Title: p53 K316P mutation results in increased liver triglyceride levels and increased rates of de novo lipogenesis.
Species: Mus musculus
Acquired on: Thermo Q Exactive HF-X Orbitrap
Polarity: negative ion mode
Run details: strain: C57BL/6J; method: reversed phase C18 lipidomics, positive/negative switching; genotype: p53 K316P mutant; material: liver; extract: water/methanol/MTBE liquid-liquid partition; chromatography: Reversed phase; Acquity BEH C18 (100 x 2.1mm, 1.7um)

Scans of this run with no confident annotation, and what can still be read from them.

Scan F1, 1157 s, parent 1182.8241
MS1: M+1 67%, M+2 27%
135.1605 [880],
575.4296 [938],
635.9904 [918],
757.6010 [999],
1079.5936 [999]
Ion formula probably C62H108N11O11-. This ion alone may not settle the call. Much of the strong signal is not assigned to this ion.

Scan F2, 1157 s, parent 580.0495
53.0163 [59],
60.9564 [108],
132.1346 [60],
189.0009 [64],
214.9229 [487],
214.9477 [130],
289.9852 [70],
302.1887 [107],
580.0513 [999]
Reads as inorganic or metal-containing ion. Confidence 0.65.

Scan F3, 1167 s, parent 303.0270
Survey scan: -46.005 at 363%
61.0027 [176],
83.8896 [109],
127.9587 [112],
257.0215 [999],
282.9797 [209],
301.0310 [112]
Reads as inorganic or metal-containing ion. A better scan would help confirm this. Confidence 0.78.

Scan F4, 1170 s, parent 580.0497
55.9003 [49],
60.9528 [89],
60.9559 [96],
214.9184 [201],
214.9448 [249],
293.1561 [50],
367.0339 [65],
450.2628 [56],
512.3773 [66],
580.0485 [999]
Reads as inorganic or metal-containing ion. Confidence 0.80.

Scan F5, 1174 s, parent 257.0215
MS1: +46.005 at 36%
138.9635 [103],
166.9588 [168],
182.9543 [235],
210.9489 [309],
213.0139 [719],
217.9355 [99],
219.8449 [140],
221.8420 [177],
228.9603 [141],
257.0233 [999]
Reads as nickel adduct ion (NiC6H16N2O3Cl-). Confidence 0.73.

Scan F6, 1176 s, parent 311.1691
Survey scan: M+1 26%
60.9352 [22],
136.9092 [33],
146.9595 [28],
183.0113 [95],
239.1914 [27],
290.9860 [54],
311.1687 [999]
Ion C17H27O3S-, likely [M-H]- of C17H28O3S; structure open.

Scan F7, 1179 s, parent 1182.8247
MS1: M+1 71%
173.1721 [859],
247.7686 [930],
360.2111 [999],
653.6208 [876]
Ion formula probably C62H108N11O11-. This ion alone may not settle the call. Much of the strong signal is not assigned to this ion.

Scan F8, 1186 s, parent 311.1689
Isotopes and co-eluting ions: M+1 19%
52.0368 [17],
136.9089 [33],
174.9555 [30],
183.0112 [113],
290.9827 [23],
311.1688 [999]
Ion formula probably C17H27O3S-.

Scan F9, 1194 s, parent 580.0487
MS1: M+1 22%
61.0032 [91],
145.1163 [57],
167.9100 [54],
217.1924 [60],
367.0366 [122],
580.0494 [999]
Reads as inorganic or metal-containing ion. A better scan would help confirm this. Confidence 0.78.

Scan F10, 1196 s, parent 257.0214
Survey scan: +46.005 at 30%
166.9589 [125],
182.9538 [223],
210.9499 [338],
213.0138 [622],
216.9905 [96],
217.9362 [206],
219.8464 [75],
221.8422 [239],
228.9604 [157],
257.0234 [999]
Reads as nickel adduct ion (NiC6H16N2O3Cl-). Confidence 0.73.
